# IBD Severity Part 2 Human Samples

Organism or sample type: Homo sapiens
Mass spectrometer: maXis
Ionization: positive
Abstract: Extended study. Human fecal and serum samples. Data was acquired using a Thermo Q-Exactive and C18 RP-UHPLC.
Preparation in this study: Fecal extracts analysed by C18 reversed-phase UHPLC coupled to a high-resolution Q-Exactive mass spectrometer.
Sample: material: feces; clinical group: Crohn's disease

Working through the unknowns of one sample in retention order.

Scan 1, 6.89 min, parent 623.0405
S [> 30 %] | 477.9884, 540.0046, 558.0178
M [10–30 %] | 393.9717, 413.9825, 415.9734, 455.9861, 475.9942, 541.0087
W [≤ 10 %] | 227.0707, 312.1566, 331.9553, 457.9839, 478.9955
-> Reads as inorganic or metal-containing ion. This scan alone may not settle the call. Confidence 0.77.

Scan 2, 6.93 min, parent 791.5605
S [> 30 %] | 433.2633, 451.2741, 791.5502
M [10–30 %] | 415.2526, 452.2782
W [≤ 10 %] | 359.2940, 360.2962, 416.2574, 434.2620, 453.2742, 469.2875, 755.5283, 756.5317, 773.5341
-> Composition C48H80KO6+; not identified further. This ion alone may not settle the call. Much of the strong signal is not assigned to this ion.

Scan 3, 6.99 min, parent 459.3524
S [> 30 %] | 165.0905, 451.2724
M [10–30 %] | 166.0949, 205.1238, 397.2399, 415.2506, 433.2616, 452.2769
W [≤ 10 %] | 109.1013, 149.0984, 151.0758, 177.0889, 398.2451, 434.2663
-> Tentative composition C29H47O4+. This scan alone may not settle the call. Much of the strong signal is not assigned to this ion.

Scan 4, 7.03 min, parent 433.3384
S [> 30 %] | 253.1957, 271.2050 [C19H27O+]
M [10–30 %] | 151.0743 [C9H11O2+], 173.1321 [C13H17+], 254.2012, 272.2054
W [≤ 10 %] | 107.0865 [C8H11+], 121.1024 [C9H13+], 125.0954 [C8H13O+], 147.1194, 161.1333 [C12H17+], 165.0898 [C10H13O2+], 171.1174 [C13H15+], 353.1977
-> [M+H]+ of C27H44O4; a weak lead is Gitogenin, CC1CCC2(OC1)OC1CC3C4CCC5CC(O)C(O)CC5(C)C4CCC3(C)C1C2C or something close to it. Confidence 0.51.
Chance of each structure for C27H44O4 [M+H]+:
Gitogenin, CC1CCC2(OC1)OC1CC3C4CCC5CC(O)C(O)CC5(C)C4CCC3(C)C1C2C, p=39%
Rockogenin, CC1CCC2(OC1)OC1CC3C4CCC5CC(O)CCC5(C)C4CC(O)C3(C)C1C2C, p=7%
Chlorogenin, CC1CCC2(OC1)OC1CC3C4CC(O)C5CC(O)CCC5(C)C4CCC3(C)C1C2C, p=5%
5beta-spirostan-1beta,3alpha-diol, CC1CCC2(OC1)OC1CC3C4CCC5CC(O)CC(O)C5(C)C4CCC3(C)C1C2C, p=4%
other, p=45%

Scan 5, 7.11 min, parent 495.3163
S [> 30 %] | 98.9844 [H4O4P+], 155.0106, 449.2595 [C22H42O7P+]
M [10–30 %] | 173.0201 [C3H10O6P+], 413.2391 [C22H38O5P+], 431.2489 [C22H40O6P+], 450.2619
W [≤ 10 %] | 69.0713 [C5H9+], 135.1177 [C10H15+], 137.1383, 156.0134, 165.0887 [C10H13O2+], 229.0495, 433.2703 [C22H42O6P+]
-> A weak lead: LPG O-18:2, C24H47O8P, [M+H]+. Confidence 0.59.

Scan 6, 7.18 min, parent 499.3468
S [> 30 %] | 481.3304 [C29H46NaO4+], 482.3292
M [10–30 %] | 98.9863, 155.0116, 321.2759, 335.2533, 497.3323, 497.3623
W [≤ 10 %] | 157.0134 [C6H5O5+], 173.0231, 247.1687 [C16H23O2+], 336.2530, 357.2357 [C21H34NaO3+], 483.3476
-> Likely formula C29H48O5 ([M+Na]+, ion C29H48NaO5+). This scan alone may not settle the call. Confidence 0.92.
Chance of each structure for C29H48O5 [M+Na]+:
Cc1c(C)c2c(c(C)c1O)CCC(C)(CCCC(C)CCCC(C)(O)CCCC(C)C(=O)O)O2 (in silico), p=14%
CC1=C(C)C(=O)C(CCC(C)(O)CCCC(C)CCCC(C)CCCC(C)C(=O)O)=C(C)C1=O, p=10%
other, p=76%

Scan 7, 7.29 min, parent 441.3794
S [> 30 %] | 95.0858 [C7H11+], 107.0858 [C8H11+], 109.1020 [C8H13+], 119.0853 [C9H11+], 121.1014 [C9H13+], 133.1011 [C10H13+], 135.1167 [C10H15+], 147.1164 [C11H15+], 161.1325 [C12H17+], 163.1477 [C12H19+], 165.0910 [C10H13O2+], 175.1479 [C13H19+], 203.1797 [C15H23+], 229.1948 [C17H25+]
-> Tentative composition C30H49O2+. This scan alone may not settle the call. Confidence 0.82.

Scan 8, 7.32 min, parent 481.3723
S [> 30 %] | 165.0912 [C10H13O2+]
M [10–30 %] | 166.0943, 205.1240
W [≤ 10 %] | 95.0866 [C7H11+], 121.1016 [C9H13+], 123.1166 [C9H15+], 149.0967 [C10H13O+], 163.1109 [C11H15O+], 177.0921 [C11H13O2+], 191.1052, 203.1069 [C13H15O2+], 215.1801 [C16H23+], 321.2728 [C19H38NaO2+], 443.3525 [C29H47O3+]
-> Tentative composition C30H50NaO3+. This scan alone may not settle the call. Confidence 0.55.

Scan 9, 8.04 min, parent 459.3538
S [> 30 %] | 165.0912 [C10H13O2+]
M [10–30 %] | 95.0853 [C7H11+], 137.0958 [C9H13O+], 149.0953 [C10H13O+], 177.0908 [C11H13O2+], 191.1068 [C12H15O2+], 203.1059 [C13H15O2+], 205.1237, 457.3504
W [≤ 10 %] | 69.0704 [C5H9+], 163.1126 [C11H15O+], 166.0961, 187.1109 [C13H15O+], 189.0898 [C12H13O2+]
-> Likely formula C29H46O4 ([M+H]+, ion C29H47O4+). This scan alone may not settle the call. Confidence 0.82.
Chance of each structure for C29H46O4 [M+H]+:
CC(=CCCC(C)CCCC(C)CCCC1(C)CCc2c(C)c(O)c(C)c(C)c2O1)C(=O)O (in silico), p=12%
Cc1c(C)c2c(c(C=O)c1O)CCC(C)(C(=O)CCC(C)CCCC(C)CCCC(C)C)O2, p=9%
other, p=79%

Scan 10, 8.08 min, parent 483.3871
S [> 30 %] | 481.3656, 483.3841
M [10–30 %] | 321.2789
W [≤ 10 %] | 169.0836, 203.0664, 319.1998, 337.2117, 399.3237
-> Tentative composition C30H52NaO3+. This scan alone may not settle the call.

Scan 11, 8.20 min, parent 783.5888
S [> 30 %] | 355.2632 [C24H35O2+]
M [10–30 %] | 356.2642, 357.2787 [C24H37O2+], 373.2768, 729.5397 [C48H73O5+], 730.5416
W [≤ 10 %] | 247.1692 [C16H23O2+], 337.2598 [C17H37O6+], 340.2769, 358.2779, 359.2877, 711.5349 [C48H71O4+], 780.4943, 782.0077
-> Tentative composition C48H79O8+. Confidence 0.63.
Chance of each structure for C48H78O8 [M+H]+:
CC(CCC(=O)O)C1CCC2C3C(O)CC4CC(OC(=O)CCC(C)C5CCC6C7C(O)CC8CC(O)CCC8(C)C7CC(O)C56C)CCC4(C)C3CCC12C, p=25%
CC(CCC(=O)OC(=O)CCC(C)C1CCC2C3C(O)CC4CC(O)CCC4(C)C3CC(O)C12C)C1CCC2C3C(O)CC4CC(O)CCC4(C)C3CCC12C, p=16%
CC(CCC(=O)OC1CCC2(C)C(C1)CC(O)C1C2CC(O)C2(C)C(C(C)CCC(=O)O)CCC12)C1CCC2C3C(O)CC4CC(O)CCC4(C)C3CCC12C, p=12%
CC(CCC(=O)OC1CCC2(C)C(C1)CC(O)C1C2CC(O)C2(C)C(C(C)CCC(=O)O)CCC12)C1CCC2C3CCC4CC(O)CCC4(C)C3CC(O)C12C, p=5%
other, p=42%

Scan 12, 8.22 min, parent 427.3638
S [> 30 %] | 165.0912 [C10H13O2+]
M [10–30 %] | 137.0988, 149.0958 [C10H13O+], 163.1474 [C12H19+], 177.0924, 191.1065 [C12H15O2+], 201.1654
W [≤ 10 %] | 95.0870, 109.1025, 149.1336 [C11H17+], 189.0943, 189.1251 [C13H17O+], 215.1723, 231.1387 [C15H19O2+]
-> Tentative composition C29H47O2+. Likely class: Prenol lipids. This scan alone may not settle the call. Confidence 0.89.
Chance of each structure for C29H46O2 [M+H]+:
CC(C)=CCCC(C)=CCCC(C)CCCC1(C)CCc2c(C)c(O)c(C)c(C)c2O1, p=38%
CC(C)=CCCC(C)=CCCC(C)=CCCC(C)CCc1c(C)c(O)c(C)c(C)c1O, p=5%
other, p=57%

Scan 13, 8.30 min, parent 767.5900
S [> 30 %] | 357.2784 [C24H37O2+]
M [10–30 %] | 339.2719, 358.2816, 485.3634 [C31H49O4+]
W [≤ 10 %] | 135.1176, 175.1470, 181.1224 [C11H17O2+], 216.1840, 307.1507 [C17H23O5+], 340.2718, 355.2619, 359.2907, 373.2671, 486.3634
-> [M+H]+ of C48H78O7; a weak lead is CC(CCC(=O)OC1CCC2(C)C(CCC3C2CC(O)C2(C)C(C(C)CCC(=O)O)CCC32)C1)C1CCC2C3CCC4CC(O)CCC4(C)C3CC(O)C12C or something close to it. Likely class: Steroids and steroid derivatives. Confidence 0.52.
Chance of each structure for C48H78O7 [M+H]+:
CC(CCC(=O)OC1CCC2(C)C(C1)CC(O)C1C2CCC2(C)C(C(C)CCC(=O)O)CCC12)C1CCC2C3C(O)CC4CC(O)CCC4(C)C3CCC12C, p=12%
CC(CCC(=O)OC1CCC2(C)C(CCC3C2CC(O)C2(C)C(C(C)CCC(=O)O)CCC32)C1)C1CCC2C3CCC4CC(O)CCC4(C)C3CC(O)C12C, p=8%
CC(CCC(=O)O)C1CCC2C3C(O)CC4CC(OC(=O)CCC(C)C5CCC6C7CCC8CC(O)CCC8(C)C7CC(O)C56C)CCC4(C)C3CCC12C, p=3%
CC(CCC(=O)OC1CCC2(C)C(C1)CC(O)C1C2CCC2(C)C(C(C)CCC(=O)O)CCC12)C1CCC2C3CC(O)C4CC(O)CCC4(C)C3CCC12C, p=3%
CC(CCC(=O)OC1CC2CC(O)CCC2(C)C2CCC3(C)C(C(C)CCC(=O)O)CCC3C12)C1CCC2C3C(O)CC4CC(O)CCC4(C)C3CCC12C, p=3%
other, p=71%

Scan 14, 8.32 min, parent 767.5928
S [> 30 %] | 357.2760 [C24H37O2+], 358.2816
M [10–30 %] | 485.3587 [C31H49O4+]
W [≤ 10 %] | 189.1608 [C14H21+], 215.1753, 229.1956 [C17H25+], 249.1874, 257.2227 [C19H29+], 339.2666 [C24H35O+], 355.2630 [C24H35O2+], 359.2874, 375.2943, 736.4668, 766.0021
-> [M+H]+ of C48H78O7; a weak lead is CC(CCC(=O)OC1CCC2(C)C(C1)CC(O)C1C2CCC2(C)C(C(C)CCC(=O)O)CCC12)C1CCC2C3C(O)CC4CC(O)CCC4(C)C3CCC12C or something close to it. Confidence 0.52.
Chance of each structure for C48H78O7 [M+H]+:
CC(CCC(=O)OC1CCC2(C)C(C1)CC(O)C1C2CCC2(C)C(C(C)CCC(=O)O)CCC12)C1CCC2C3C(O)CC4CC(O)CCC4(C)C3CCC12C, p=9%
CC(CCC(=O)OC1CCC2(C)C(CCC3C2CC(O)C2(C)C(C(C)CCC(=O)O)CCC32)C1)C1CCC2C3CCC4CC(O)CCC4(C)C3CC(O)C12C, p=4%
other, p=87%

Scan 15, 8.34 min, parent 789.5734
S [> 30 %] | 789.5630 [precursor]
M [10–30 %] | 357.2791 [C24H37O2+], 415.2776
W [≤ 10 %] | 131.0721, 157.1259, 165.0543 [C9H9O3+], 485.3562, 486.3750, 786.5535
-> [M+Na]+ of C48H78O7; a weak lead is CC(CCC(=O)OC1CCC2(C)C(CCC3C2CC(O)C2(C)C(C(C)CCC(=O)O)CCC32)C1)C1CCC2C3CCC4CC(O)CCC4(C)C3CC(O)C12C or something close to it. Likely class: Steroids and steroid derivatives. This ion alone may not settle the call. Confidence 0.51.

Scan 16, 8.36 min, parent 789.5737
S [> 30 %] | 789.5629 [precursor]
M [10–30 %] | 357.2798 [C24H37O2+]
W [≤ 10 %] | 175.1487 [C13H19+], 197.0836, 237.1175, 358.2810, 359.2946 [C24H39O2+], 415.2725, 485.3616, 486.3586, 786.5491, 787.5151
-> [M+Na]+ of C48H78O7; a weak lead is CC(CCC(=O)OC1CCC2(C)C(CCC3C2CC(O)C2(C)C(C(C)CCC(=O)O)CCC32)C1)C1CCC2C3CCC4CC(O)CCC4(C)C3CC(O)C12C or something close to it. Likely class: Steroids and steroid derivatives. This ion alone may not settle the call. Confidence 0.51.

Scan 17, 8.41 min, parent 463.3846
S [> 30 %] | 165.0909 [C10H13O2+]
M [10–30 %] | 149.0977, 166.0937, 203.1063 [C13H15O2+], 205.1235 [C13H17O2+]
W [≤ 10 %] | 97.1003 [C7H13+], 163.1112 [C11H15O+], 175.1112 [C12H15O+], 177.0900 [C11H13O2+], 187.1097 [C13H15O+], 191.1069 [C12H15O2+], 219.1378 [C14H19O2+], 231.1400, 427.3655
-> Likely formula C29H50O4 ([M+H]+, ion C29H51O4+). Likely class: Prenol lipids. This scan alone may not settle the call. Confidence 0.82.
Chance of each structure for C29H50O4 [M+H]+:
Cc1c(C)c2c(c(C)c1O)CCC(C)(CCCC(C)CCCC(C)(O)CCCC(C)(C)O)O2, p=18%
Cc1c(C)c2c(c(C)c1O)CCC(C)(CCCC(C)CC(O)CC(C)CCCC(C)(C)O)O2, p=4%
CC1=C(C)C(=O)C(CCC(C)(O)CCCC(C)CCCC(C)CCCC(C)CO)=C(C)C1=O, p=3%
other, p=75%

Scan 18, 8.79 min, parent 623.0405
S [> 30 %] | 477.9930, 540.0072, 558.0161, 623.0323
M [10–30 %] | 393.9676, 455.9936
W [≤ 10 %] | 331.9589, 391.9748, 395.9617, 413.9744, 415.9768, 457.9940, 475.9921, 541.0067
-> Reads as inorganic or metal-containing ion. This scan alone may not settle the call. Confidence 0.77.

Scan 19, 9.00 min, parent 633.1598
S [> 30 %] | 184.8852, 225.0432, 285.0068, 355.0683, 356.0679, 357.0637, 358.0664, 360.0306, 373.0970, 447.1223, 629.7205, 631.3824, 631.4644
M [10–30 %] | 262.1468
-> Reads as siloxane background ion. This scan alone may not settle the call. Confidence 0.93.

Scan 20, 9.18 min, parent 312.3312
S [> 30 %] | 88.0749 [C4H10NO+], 102.0903 [C5H12NO+]
M [10–30 %] | 83.0873, 86.0613 [C4H8NO+], 116.1115, 123.1150 [C9H15+]
-> Likely formula C20H41NO ([M+H]+, ion C20H42NO+). Confidence 0.76.
Chance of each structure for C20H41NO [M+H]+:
Icosanamide, CCCCCCCCCCCCCCCCCCCC(N)=O, p=17%
other, p=83%

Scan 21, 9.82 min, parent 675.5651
S [> 30 %] | 357.2762 [C24H37O2+]
M [10–30 %] | 283.2569, 339.2678 [C24H35O+], 358.2810
W [≤ 10 %] | 109.0990 [C8H13+], 147.1173 [C11H15+], 161.1285, 163.1452, 225.1609 [C17H21+], 247.2427 [C18H31+], 265.2580, 275.1973 [C18H27O2+], 321.2564 [C24H33+], 342.7707
-> Tentative composition C42H75O6+. This scan alone may not settle the call. Confidence 0.69.

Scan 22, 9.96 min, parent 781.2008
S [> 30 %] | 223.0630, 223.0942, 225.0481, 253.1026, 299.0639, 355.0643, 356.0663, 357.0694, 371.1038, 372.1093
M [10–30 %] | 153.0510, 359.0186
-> Reads as siloxane background ion. This scan alone may not settle the call. Confidence 0.93.

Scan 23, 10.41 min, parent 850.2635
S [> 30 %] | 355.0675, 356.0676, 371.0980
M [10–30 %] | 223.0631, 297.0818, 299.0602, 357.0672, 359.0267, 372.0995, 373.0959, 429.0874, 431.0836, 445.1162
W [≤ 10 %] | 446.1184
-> Reads as siloxane background ion. Confidence 0.95.

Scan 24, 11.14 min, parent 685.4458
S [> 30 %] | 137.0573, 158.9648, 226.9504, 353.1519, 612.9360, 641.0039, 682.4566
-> Tentative composition C42H63NaO4P+. This ion alone may not settle the call.

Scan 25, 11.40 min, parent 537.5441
S [> 30 %] | 282.2769 [C18H36NO+]
M [10–30 %] | 281.2969 [C18H37N2+], 283.2835, 299.3050 [C18H39N2O+]
W [≤ 10 %] | 90.9794, 121.0629, 177.0922, 193.0839, 200.9497, 226.9513, 351.1755, 400.9937, 453.7861, 535.3416
-> [M+H]+ of C34H68N2O2; a weak lead is N-[2-(hexadecanoylamino)ethyl]hexadecanamide, CCCCCCCCCCCCCCCC(=O)NCCNC(=O)CCCCCCCCCCCCCCC or something close to it. This scan alone may not settle the call. Confidence 0.50.
Chance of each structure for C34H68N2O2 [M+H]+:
N-[2-(hexadecanoylamino)ethyl]hexadecanamide, CCCCCCCCCCCCCCCC(=O)NCCNC(=O)CCCCCCCCCCCCCCC, p=50%
other, p=50%

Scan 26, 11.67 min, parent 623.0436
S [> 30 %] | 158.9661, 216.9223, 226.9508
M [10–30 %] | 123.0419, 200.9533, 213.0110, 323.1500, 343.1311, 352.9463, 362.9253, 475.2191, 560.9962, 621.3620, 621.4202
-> Reads as inorganic or metal-containing ion. This scan alone may not settle the call. Confidence 0.67.

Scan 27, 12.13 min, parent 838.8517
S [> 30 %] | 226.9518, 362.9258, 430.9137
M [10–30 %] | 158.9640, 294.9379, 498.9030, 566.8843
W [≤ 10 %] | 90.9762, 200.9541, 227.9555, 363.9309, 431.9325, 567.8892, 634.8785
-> Probably not a sample metabolite as such: salt cluster ion, C12H8O20F6Na11+. This scan alone may not settle the call. Confidence 0.88.

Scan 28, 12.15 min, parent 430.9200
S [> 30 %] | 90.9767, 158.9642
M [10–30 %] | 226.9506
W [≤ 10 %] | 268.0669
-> Probably not a sample metabolite as such: salt cluster ion, C6H6O12Na7+. Confidence 0.84.

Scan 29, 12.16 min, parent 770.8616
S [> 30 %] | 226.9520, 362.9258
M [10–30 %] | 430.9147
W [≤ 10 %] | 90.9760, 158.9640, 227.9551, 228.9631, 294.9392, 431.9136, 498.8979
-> Probably not a sample metabolite as such: salt cluster ion, C11H7O18F6Na10+. This scan alone may not settle the call. Confidence 0.84.
